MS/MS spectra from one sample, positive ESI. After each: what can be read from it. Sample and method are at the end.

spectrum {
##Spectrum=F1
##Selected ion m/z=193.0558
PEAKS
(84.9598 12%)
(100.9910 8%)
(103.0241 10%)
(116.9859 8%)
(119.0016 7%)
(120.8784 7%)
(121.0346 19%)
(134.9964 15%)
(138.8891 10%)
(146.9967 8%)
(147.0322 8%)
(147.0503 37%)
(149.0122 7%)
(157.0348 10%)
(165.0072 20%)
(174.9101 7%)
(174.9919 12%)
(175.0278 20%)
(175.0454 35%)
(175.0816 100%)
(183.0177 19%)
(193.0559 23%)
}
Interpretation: Losses from the precursor: H2O to 175.0454, 2 H2O to 157.0348, CH2O2 to 147.0503. Formula: undetermined. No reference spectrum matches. RT 370 s.

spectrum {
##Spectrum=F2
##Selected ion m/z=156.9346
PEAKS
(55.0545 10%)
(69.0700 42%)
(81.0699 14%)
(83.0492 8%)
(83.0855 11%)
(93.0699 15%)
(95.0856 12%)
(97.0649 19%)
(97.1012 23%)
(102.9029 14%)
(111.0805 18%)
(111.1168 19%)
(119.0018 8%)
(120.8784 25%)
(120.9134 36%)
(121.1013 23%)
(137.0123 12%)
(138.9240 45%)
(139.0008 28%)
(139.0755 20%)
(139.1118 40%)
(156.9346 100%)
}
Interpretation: Losses from the precursor: H2O to 138.9240, 2 H2O to 120.9134, 3 H2O to 102.9029. Formula: undetermined. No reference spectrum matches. RT 370 s.

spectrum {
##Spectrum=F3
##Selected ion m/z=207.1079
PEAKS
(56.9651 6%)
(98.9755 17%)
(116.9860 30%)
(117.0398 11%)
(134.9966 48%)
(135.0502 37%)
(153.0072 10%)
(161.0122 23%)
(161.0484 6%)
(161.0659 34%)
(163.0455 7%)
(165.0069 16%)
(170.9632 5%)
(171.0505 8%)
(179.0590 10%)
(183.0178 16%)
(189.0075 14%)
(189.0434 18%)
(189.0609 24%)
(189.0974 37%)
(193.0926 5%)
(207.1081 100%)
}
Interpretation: Losses from the precursor: H2O to 189.0974, C2H6O to 161.0659. Formula: undetermined. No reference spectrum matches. RT 371 s.

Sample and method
Sample metadata: run type: blank; method: laboratory 24
Dataset: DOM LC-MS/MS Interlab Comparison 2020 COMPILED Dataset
